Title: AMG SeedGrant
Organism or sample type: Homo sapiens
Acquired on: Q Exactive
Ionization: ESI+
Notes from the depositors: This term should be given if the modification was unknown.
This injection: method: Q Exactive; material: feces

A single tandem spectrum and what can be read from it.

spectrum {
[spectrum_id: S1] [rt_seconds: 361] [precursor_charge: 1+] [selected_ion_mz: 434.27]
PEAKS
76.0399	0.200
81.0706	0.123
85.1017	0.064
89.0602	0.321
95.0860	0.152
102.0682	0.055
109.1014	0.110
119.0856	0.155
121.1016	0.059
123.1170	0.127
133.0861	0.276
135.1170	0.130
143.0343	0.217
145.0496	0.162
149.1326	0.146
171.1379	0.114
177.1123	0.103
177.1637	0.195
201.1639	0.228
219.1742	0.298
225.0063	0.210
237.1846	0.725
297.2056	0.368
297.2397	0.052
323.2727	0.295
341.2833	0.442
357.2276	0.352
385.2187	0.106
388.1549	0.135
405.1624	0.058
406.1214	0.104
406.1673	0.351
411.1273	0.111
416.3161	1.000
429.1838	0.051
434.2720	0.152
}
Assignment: Fragments with one fitting formula: 149.1326 C11H17+, 135.1170 C10H15+, 123.1170 C9H15+, 121.1016 C9H13+, 119.0856 C9H11+, 109.1014 C8H13+, 95.0860 C7H11+, 89.0602 C4H9O2+, 85.1017 C6H13+, 81.0706 C6H9+, 76.0399 C2H6NO2+. Possible markers: 89.0602 (polyethylene glycol unit).
